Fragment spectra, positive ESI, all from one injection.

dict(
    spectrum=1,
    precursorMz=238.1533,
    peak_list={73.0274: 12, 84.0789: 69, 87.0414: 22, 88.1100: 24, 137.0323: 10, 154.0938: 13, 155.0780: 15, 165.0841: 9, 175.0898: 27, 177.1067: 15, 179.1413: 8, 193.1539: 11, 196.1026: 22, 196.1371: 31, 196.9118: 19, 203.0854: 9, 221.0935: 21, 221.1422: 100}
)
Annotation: Small ions: 73.0274 C3H5O2+. No confident formula. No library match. Eluted at 0.3 min.

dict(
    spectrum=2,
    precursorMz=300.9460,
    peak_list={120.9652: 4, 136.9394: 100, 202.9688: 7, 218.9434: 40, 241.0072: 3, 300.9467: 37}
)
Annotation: Likely inorganic or metal-containing ion. Eluted at 0.4 min.

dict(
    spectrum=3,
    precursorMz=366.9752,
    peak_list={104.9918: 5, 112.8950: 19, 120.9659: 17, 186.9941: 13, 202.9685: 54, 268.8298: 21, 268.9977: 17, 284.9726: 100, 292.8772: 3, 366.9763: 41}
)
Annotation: Likely inorganic or metal-containing ion. Eluted at 0.4 min.

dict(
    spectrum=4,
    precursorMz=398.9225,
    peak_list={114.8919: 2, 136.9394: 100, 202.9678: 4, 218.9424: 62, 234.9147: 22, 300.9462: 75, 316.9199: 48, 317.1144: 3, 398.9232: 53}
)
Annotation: Likely inorganic or metal-containing ion. Eluted at 0.4 min.

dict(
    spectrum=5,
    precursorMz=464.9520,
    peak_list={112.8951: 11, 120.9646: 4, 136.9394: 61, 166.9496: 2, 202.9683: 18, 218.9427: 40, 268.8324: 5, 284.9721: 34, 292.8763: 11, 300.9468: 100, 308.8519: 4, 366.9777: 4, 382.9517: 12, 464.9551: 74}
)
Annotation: Likely inorganic or metal-containing ion. Eluted at 0.4 min.

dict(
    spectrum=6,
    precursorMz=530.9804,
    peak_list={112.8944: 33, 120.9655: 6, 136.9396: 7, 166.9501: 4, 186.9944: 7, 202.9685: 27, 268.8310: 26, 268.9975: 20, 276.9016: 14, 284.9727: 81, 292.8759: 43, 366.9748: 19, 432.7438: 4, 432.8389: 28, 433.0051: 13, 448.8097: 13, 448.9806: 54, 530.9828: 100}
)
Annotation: Likely inorganic or metal-containing ion. Eluted at 0.4 min.

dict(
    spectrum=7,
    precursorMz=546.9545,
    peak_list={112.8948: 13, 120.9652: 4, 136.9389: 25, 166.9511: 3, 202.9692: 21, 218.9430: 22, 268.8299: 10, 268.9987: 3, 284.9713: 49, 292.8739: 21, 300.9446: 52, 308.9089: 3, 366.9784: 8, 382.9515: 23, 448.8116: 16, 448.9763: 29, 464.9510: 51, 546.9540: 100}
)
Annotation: Likely inorganic or metal-containing ion. Eluted at 0.4 min.

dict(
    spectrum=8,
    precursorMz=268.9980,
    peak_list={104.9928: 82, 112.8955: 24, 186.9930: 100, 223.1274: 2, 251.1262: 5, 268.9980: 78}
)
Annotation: Likely salt cluster ion: C6H9O6Na4+. A better scan would help confirm this. Eluted at 0.4 min.

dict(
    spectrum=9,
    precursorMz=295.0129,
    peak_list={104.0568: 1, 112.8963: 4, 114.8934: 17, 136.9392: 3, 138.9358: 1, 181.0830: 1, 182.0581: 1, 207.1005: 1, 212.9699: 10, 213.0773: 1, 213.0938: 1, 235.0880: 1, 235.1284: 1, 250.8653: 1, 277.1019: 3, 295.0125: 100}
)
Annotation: Likely inorganic or metal-containing ion. Eluted at 0.4 min.

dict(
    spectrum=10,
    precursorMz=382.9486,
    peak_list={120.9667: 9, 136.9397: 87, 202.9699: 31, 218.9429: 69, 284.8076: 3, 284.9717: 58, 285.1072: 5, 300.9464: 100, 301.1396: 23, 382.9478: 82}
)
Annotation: Likely inorganic or metal-containing ion. Eluted at 0.4 min.

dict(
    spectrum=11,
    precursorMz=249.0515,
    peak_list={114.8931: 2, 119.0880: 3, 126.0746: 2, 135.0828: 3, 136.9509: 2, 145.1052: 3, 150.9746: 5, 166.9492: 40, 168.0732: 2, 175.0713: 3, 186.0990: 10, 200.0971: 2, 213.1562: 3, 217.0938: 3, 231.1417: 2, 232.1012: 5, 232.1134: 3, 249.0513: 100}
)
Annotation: Likely inorganic or metal-containing ion. A better scan would help confirm this. Eluted at 0.5 min.

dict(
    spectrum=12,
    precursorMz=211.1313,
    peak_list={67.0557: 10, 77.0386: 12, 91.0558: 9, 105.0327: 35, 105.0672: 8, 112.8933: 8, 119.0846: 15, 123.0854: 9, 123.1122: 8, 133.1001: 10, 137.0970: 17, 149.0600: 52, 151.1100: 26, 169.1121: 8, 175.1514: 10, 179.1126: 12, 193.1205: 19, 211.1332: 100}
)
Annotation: Precursor loses H2O to 193.1205, C2H4O2 to 151.1100. Small ions: 137.0970 C9H13O+, 77.0386 C6H5+. No confident formula. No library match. Eluted at 0.5 min.

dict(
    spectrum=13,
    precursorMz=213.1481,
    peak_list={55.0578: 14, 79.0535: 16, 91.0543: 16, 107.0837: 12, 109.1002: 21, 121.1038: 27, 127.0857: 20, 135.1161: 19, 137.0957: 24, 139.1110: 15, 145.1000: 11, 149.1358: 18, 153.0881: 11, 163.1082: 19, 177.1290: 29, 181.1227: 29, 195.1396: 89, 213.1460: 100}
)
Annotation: Small ions: 135.1161 C10H15+, 79.0535 C6H7+. No confident formula. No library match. Eluted at 0.5 min.

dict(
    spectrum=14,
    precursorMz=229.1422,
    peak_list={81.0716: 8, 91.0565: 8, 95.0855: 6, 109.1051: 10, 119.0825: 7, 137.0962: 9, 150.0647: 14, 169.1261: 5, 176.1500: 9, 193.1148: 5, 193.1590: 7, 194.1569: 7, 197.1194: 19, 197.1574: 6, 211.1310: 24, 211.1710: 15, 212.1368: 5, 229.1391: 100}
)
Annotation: Precursor loses H2O to 211.1310. Small ions: 95.0855 C7H11+. No confident formula. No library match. Eluted at 0.5 min.

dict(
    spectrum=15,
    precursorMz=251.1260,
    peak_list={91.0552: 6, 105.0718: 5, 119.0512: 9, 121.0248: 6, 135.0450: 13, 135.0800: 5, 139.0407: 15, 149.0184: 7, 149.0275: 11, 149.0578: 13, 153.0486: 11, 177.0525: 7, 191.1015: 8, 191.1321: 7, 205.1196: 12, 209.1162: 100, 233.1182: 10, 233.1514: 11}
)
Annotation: Tentative composition C12H20NaO4+. Eluted at 0.5 min.
Assigned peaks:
- 209.1162 = C12H17O3+ (H3NaO lost)
- 205.1196 = C11H18NaO2+ (CH2O2 lost)
- 177.0525 = C8H10NaO3+ (C4H10O lost)
- 149.0578 = C7H10NaO2+ (C5H10O2 lost)
- 135.0800 = C9H11O+ (C3H9NaO3 lost)
- 121.0248 = C5H6NaO2+ (C7H14O2 lost)
- 91.0552 = C7H7+ (C5H13NaO4 lost)

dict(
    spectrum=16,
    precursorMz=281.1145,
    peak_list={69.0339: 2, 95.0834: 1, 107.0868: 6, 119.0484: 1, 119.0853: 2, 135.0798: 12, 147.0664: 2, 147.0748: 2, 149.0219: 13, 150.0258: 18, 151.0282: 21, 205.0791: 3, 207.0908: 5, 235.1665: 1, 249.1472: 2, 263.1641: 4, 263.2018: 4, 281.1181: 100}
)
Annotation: Small ions: 119.0853 C9H11+, 69.0339 C4H5O+. No confident formula. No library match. Eluted at 0.5 min.

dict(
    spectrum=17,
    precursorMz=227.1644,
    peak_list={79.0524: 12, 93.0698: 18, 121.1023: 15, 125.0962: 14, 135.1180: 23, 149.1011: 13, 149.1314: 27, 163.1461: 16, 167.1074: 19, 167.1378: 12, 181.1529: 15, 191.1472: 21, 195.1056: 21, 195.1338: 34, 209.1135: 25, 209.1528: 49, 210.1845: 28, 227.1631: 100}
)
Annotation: Ion formula C13H23O3+; adduct and structure open. Eluted at 0.6 min.

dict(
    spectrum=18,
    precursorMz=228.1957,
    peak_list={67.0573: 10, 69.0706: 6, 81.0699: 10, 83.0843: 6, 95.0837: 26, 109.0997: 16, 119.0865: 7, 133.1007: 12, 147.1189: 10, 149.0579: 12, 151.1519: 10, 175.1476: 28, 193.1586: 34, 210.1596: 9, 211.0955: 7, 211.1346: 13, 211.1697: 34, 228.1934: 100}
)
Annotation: Precursor loses H2O + NH3 to 193.1586. Candidate ion formulas, none certain: C13H26NO2+ 0.92. If right, neutral C13H25NO2, [M+H]+. If C13H26NO2+: assigned ions: 211.1697 C13H23O2+, 193.1586 C13H21O+, 175.1476 C13H19+, 133.1007 C10H13+, 83.0843 C6H11+, 81.0699 C6H9+, 69.0706 C5H9+. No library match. Eluted at 0.6 min.

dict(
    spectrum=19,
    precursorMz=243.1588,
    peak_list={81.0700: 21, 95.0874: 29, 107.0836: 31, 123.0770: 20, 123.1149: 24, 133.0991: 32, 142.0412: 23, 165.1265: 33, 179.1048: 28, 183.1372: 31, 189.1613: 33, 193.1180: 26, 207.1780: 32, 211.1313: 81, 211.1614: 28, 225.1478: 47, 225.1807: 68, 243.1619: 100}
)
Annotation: Precursor loses H2O to 225.1478, CH4O to 211.1313, C2H4O2 to 183.1372. Small ions: 81.0700 C6H9+. No confident formula. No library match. Eluted at 0.6 min.

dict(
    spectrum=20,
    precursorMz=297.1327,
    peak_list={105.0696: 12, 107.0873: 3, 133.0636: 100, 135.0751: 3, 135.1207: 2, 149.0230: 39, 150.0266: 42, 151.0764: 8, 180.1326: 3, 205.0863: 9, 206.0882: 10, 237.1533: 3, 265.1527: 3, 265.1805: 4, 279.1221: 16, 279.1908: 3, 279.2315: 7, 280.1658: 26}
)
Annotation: Precursor loses H2O to 279.1221. Small ions: 105.0696 C8H9+. No confident formula. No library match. Eluted at 0.6 min.

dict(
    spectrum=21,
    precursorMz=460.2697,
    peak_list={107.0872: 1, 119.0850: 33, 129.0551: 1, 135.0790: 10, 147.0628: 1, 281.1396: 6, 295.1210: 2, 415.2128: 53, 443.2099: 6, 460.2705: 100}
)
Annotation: Tentative composition C26H38NO6+. Eluted at 0.6 min.
Assigned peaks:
- 460.2705 = C26H38NO6+ (precursor)
- 415.2128 = C24H31O6+ (C2H7N lost)
- 281.1396 = C15H21O5+ (C11H17NO lost)
- 119.0850 = C9H11+

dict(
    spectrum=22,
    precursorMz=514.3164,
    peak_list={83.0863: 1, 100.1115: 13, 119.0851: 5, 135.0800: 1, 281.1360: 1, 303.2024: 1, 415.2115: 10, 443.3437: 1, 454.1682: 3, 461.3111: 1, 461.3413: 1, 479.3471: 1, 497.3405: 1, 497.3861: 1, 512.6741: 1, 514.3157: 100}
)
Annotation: Small ions: 119.0851 C9H11+, 100.1115 C6H14N+, 83.0863 C6H11+. Candidate ion formulas, none certain: C30H44NO6+ 0.31. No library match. Eluted at 0.6 min.

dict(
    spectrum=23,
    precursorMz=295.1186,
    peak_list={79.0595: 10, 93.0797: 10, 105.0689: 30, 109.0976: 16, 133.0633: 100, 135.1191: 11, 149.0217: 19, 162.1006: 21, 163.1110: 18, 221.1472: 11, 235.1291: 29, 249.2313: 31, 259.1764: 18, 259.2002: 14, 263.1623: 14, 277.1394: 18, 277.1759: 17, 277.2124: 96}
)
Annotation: Tentative composition C15H19O6+. Eluted at 0.6 min.

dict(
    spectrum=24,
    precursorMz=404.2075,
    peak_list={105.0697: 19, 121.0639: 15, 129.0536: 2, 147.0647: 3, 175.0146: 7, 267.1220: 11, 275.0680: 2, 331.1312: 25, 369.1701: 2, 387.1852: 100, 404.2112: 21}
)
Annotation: Tentative composition C22H30NO6+. Eluted at 0.6 min.

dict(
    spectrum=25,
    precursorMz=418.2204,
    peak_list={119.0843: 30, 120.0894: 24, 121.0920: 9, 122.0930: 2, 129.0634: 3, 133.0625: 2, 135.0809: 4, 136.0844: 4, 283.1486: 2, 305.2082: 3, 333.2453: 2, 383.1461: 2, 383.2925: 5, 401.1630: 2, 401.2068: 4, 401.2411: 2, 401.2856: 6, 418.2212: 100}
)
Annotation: Small ions: 135.0809 C9H11O+. No confident formula. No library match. Eluted at 0.6 min.

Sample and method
Study design: Huh-7 (HuH-7 Lok) hepatoma cells with stable overexpression or shRNA knockdown of NAFLD-associated genes (GCKR, PPP1R3B, TM6SF2) were lipid-starved and loaded with oleic acid. Untargeted lipidomics compares each modified line with its vector or non-targeting control.
Run details: method: positive mode QTOF lipidomics; run type: pooled QC
Title: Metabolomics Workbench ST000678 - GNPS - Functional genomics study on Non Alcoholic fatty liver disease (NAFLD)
